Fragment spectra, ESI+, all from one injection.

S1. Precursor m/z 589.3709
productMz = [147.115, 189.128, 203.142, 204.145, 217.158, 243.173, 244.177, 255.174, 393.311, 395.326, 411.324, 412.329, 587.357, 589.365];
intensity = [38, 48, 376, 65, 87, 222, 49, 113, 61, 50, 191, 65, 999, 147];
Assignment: Ion formula probably C34H53O8+. It comes off at 337 s.

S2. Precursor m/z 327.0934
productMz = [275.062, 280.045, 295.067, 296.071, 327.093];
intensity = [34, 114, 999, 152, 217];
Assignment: Ion C15H14F3N2O3+, likely [M+H]+ of C15H13F3N2O3; structure open. (p = 0.74). It comes off at 343 s.
Peaks: m/z 295.067 C14H10F3N2O2+ (loss of CH4O) | m/z 327.093 C15H14F3N2O3+ (precursor)
Possible structures for C15H13F3N2O3 [M+H]+ (probability): COC(=O)c1cccnc1Nc1ccc(OC)c(C(F)(F)F)c1 46% | none of these 54%

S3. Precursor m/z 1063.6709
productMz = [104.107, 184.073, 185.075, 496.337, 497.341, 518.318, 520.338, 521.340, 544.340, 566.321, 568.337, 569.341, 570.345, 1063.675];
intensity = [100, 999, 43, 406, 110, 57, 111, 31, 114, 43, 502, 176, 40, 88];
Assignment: Ion formula probably C52H100N2NaO14P2+. The selected precursor is its M+2 isotope peak. (p = 0.63). It comes off at 348 s.

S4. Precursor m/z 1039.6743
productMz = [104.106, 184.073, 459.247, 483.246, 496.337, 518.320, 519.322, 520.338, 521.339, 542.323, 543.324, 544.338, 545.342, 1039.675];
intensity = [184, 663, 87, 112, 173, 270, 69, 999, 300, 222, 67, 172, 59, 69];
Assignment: Ion formula probably C52H101N2O14P2+. Much of the strong signal is not assigned to this ion. It comes off at 351 s.

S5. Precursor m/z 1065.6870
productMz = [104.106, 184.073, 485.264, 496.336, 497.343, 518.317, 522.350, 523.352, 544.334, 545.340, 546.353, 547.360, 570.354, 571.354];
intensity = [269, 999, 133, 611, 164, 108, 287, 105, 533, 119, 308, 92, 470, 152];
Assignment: The ion is C52H104N2NaO14P2+. A better scan would help confirm this. (p = 0.94). It comes off at 357 s.
Peaks: m/z 104.106 C5H14NO+

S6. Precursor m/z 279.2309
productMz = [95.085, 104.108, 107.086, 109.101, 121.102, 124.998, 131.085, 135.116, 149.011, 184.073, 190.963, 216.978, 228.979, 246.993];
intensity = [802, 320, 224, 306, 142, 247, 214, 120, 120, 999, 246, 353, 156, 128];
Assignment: Low-mass fragments fit 121.102 C9H13+, 107.086 C8H11+, 104.108 C5H14NO+. It comes off at 363 s.

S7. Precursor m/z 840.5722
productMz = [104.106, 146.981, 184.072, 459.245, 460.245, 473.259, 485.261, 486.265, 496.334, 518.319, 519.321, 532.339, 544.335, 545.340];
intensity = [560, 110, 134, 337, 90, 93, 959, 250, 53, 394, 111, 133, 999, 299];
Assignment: Ion formula probably C42H82NO15+. A better scan would help confirm this. (p = 0.74). It comes off at 368 s.
Peaks: m/z 473.259 C20H41O12+ | m/z 485.261 C21H41O12+ | m/z 518.319 C22H48NO12+ | m/z 544.335 C24H50NO12+

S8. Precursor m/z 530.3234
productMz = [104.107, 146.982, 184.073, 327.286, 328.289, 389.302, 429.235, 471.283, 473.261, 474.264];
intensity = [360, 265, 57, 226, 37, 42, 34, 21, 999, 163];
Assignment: Likely the lipid LPE 22:4 (C27H48NO7P, [M+H]+). A better scan would help confirm this. (p = 0.70). It comes off at 368 s.
Peaks: m/z 104.107 C5H14NO+ | m/z 184.073 C5H15NO4P+ | m/z 327.286 C20H39O3+ | m/z 389.302 C25H41O3+ | m/z 473.261 C24H42O7P+ (loss of C3H7N)

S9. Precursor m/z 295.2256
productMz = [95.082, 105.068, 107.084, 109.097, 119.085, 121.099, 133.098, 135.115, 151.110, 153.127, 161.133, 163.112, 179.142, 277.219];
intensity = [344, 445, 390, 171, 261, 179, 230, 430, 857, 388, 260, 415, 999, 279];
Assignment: Ion C18H31O3+, likely [M+H]+ of C18H30O3; structure open. (p = 0.78). It comes off at 371 s.
Peaks: m/z 105.068 C8H9+ | m/z 107.084 C8H11+ | m/z 119.085 C9H11+ | m/z 135.115 C10H15+ | m/z 151.110 C10H15O+ | m/z 153.127 C10H17O+ | m/z 161.133 C12H17+ | m/z 163.112 C11H15O+ | m/z 179.142 C12H19O+

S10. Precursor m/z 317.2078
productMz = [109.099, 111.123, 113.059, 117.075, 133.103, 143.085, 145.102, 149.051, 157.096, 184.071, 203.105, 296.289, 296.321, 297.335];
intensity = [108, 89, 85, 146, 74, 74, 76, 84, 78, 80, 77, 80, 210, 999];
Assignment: The ion is C18H30NaO3+. This ion alone may not settle the call. Much of the strong signal is not assigned to this ion. It comes off at 372 s.

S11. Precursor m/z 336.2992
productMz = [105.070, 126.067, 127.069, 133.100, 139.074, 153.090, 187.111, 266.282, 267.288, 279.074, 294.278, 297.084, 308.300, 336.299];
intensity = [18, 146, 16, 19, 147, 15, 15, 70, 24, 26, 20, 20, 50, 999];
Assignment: Ion formula probably C20H38N3O+. (p = 0.76). It comes off at 375 s.
Peaks: m/z 105.070 C8H9+ | m/z 126.067 C5H8N3O+ | m/z 133.100 C10H13+ | m/z 266.282 C18H36N+ (loss of C2H2N2O) | m/z 294.278 C19H36NO+ (loss of CH2N2) | m/z 336.299 C20H38N3O+ (precursor)

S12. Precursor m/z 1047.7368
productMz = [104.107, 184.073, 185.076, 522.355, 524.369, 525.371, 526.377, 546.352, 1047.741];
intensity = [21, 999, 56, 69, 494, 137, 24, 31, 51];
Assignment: Ion formula probably C52H109N2O14P2+. (p = 0.80). It comes off at 380 s.
Peaks: m/z 184.073 C5H15NO4P+ | m/z 1047.741 C52H109N2O14P2+ (precursor)

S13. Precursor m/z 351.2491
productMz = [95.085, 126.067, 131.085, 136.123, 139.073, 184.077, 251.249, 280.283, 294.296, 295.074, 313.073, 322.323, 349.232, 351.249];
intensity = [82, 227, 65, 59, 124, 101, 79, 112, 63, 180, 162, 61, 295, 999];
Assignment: No annotation. It comes off at 382 s.

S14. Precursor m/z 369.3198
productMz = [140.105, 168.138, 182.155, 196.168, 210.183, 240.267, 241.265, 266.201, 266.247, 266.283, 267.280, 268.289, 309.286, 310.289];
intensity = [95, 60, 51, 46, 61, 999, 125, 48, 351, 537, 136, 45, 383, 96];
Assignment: Tentative formulas, best first: C20H41N4O2+ 0.13. It comes off at 388 s.

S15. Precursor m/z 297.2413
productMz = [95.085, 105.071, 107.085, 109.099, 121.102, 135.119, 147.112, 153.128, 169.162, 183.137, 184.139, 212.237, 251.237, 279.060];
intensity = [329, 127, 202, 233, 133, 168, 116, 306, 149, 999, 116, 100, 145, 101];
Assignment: Ion C18H33O3+, likely [M+H]+ of C18H32O3; structure open. (p = 0.80). It comes off at 389 s.
Peaks: m/z 95.085 C7H11+ | m/z 107.085 C8H11+ | m/z 109.099 C8H13+ | m/z 121.102 C9H13+ | m/z 153.128 C10H17O+ | m/z 183.137 C11H19O2+ | m/z 251.237 C17H31O+ (loss of CH2O2)

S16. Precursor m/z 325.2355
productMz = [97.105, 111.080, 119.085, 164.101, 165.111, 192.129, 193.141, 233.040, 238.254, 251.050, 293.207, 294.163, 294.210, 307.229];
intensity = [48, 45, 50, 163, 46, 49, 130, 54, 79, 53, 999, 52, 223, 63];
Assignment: Ion formula probably C19H33O4+. (p = 0.54). It comes off at 396 s.
Peaks: m/z 111.080 C7H11O+ | m/z 119.085 C9H11+ | m/z 165.111 C7H17O4+ | m/z 193.141 C9H21O4+ | m/z 293.207 C18H29O3+ (loss of CH4O) | m/z 307.229 C19H31O3+ (loss of H2O)

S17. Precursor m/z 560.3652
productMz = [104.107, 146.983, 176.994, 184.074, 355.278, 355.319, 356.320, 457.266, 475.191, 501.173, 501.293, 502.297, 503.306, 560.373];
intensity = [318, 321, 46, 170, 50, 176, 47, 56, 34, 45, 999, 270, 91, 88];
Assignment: Ion C27H56NNaO7P+, likely [M+Na]+ of C27H56NO7P; structure open. Class: Glycerophospholipids. (p = 0.95). It comes off at 401 s.
Peaks: m/z 104.107 C5H14NO+ | m/z 355.319 C22H43O3+ | m/z 457.266 C22H43NaO6P+ | m/z 501.293 C24H47NaO7P+ (loss of C3H9N) | m/z 503.306 C24H49NaO7P+ (loss of C3H7N) | m/z 560.373 C27H56NNaO7P+ (precursor)

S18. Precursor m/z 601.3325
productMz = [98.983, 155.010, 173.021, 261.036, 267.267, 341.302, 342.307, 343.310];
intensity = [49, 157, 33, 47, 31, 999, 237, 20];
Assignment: Likely the lipid LPI 18:0 (C27H53O12P, [M+H]+). (p = 0.78). It comes off at 402 s.
Peaks: m/z 98.983 H4O4P+ | m/z 155.010 C3H8O5P+ | m/z 341.302 C21H41O3+

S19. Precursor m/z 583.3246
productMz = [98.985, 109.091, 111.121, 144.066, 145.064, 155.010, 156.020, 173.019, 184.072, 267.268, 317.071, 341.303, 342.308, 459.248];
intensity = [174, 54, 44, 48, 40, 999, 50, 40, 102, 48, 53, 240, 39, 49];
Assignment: Likely the lipid LPI 18:0 (C27H53O12P, [M+H-H2O]+). (p = 0.72). It comes off at 404 s.
Peaks: m/z 98.985 H4O4P+ | m/z 155.010 C3H8O5P+ | m/z 267.268 C18H35O+ | m/z 341.303 C21H41O3+

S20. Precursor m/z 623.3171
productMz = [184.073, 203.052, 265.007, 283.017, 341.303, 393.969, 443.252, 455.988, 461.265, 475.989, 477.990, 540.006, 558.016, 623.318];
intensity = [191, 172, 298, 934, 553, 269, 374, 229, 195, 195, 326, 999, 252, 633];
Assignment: Ion formula probably C27H53NaO12P+. (p = 0.58). It comes off at 405 s.
Peaks: m/z 341.303 C21H41O3+ | m/z 443.252 C21H41NaO6P+ | m/z 623.318 C27H53NaO12P+ (precursor)

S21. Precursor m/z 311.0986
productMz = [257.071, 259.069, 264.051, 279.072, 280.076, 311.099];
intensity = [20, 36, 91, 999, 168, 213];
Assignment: [M+H]+ of C15H13F3N2O2; best candidate, uncertain: COC(=O)c1cccnc1Nc1cccc(C(F)(F)F)c1C. (p = 0.54). It comes off at 411 s.
Peaks: m/z 279.072 C14H10F3N2O+ (loss of CH4O) | m/z 311.099 C15H14F3N2O2+ (precursor)
Possible structures for C15H13F3N2O2 [M+H]+ (probability): COC(=O)c1cccnc1Nc1cccc(C(F)(F)F)c1C 54% | none of these 46%

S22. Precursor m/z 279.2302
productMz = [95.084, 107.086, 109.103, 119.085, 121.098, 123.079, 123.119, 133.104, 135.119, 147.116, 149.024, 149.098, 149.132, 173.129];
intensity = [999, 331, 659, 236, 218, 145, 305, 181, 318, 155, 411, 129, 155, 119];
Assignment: The ion is C18H31O2+. A better scan would help confirm this. It comes off at 418 s.

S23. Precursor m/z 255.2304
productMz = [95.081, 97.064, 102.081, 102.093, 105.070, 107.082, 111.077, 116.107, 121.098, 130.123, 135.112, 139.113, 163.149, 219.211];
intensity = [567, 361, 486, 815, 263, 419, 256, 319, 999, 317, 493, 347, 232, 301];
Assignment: The ion is C16H31O2+. Much of the strong signal is not assigned to this ion. It comes off at 425 s.

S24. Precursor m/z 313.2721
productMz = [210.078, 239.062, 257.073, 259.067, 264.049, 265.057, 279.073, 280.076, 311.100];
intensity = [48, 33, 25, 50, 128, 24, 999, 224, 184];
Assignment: The ion is C19H37O3+. A better scan would help confirm this. Much of the strong signal is not assigned to this ion. It comes off at 429 s.

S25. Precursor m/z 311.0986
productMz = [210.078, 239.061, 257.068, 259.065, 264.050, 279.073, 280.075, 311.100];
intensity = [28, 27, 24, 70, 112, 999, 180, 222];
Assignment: [M+H]+ of C15H13F3N2O2; best candidate, uncertain: COC(=O)c1cccnc1Nc1cccc(C(F)(F)F)c1C. (p = 0.54). It comes off at 442 s.
Peaks: m/z 279.073 C14H10F3N2O+ (loss of CH4O) | m/z 311.100 C15H14F3N2O2+ (precursor)
Possible structures for C15H13F3N2O2 [M+H]+ (probability): COC(=O)c1cccnc1Nc1cccc(C(F)(F)F)c1C 54% | none of these 46%

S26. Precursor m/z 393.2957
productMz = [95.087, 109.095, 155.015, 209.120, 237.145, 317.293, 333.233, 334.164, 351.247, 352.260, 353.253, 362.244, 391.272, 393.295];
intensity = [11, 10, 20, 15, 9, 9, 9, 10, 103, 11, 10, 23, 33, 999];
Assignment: Precursor loses C3H6 to 351.247. It comes off at 456 s.

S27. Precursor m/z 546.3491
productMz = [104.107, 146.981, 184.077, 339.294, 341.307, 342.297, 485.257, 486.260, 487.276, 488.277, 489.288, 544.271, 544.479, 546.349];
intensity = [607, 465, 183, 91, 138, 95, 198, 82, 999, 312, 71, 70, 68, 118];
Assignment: A weak lead: LPC 18:0, C26H54NO7P, [M+Na]+. (p = 0.51). It comes off at 460 s.
Peaks: m/z 104.107 C5H14NO+ | m/z 146.981 C2H5NaO4P+ | m/z 184.077 C12H10NO+ | m/z 342.297 C20H40NO3+ | m/z 487.276 C23H45NaO7P+ (loss of C3H9N) | m/z 489.288 C23H47NaO7P+ (loss of C3H7N) | m/z 546.349 C26H54NNaO7P+ (precursor)

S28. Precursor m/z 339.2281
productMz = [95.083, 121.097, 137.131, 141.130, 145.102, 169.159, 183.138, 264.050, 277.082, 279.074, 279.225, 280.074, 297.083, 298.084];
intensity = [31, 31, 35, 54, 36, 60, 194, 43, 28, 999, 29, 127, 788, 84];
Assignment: Ion formula probably C21H32NaO2+. This ion alone may not settle the call. Much of the strong signal is not assigned to this ion. It comes off at 461 s.

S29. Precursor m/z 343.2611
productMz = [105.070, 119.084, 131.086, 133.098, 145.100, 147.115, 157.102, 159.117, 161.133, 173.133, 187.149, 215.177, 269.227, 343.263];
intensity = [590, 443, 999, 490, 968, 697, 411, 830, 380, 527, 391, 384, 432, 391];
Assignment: A weak lead: FA 22:6 methyl ester, C23H34O2, [M+H]+. (p = 0.67). It comes off at 473 s.
Peaks: m/z 105.070 C8H9+ | m/z 119.084 C9H11+ | m/z 131.086 C10H11+ | m/z 145.100 C11H13+ | m/z 147.115 C11H15+ | m/z 157.102 C12H13+ | m/z 159.117 C12H15+ | m/z 161.133 C12H17+ | m/z 173.133 C13H17+ | m/z 187.149 C14H19+ | m/z 215.177 C16H23+ | m/z 269.227 C20H29+ (loss of C3H6O2) | m/z 343.263 C23H35O2+ (precursor)

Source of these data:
Source given for the study: animalia
MS platform: maXis
Preparation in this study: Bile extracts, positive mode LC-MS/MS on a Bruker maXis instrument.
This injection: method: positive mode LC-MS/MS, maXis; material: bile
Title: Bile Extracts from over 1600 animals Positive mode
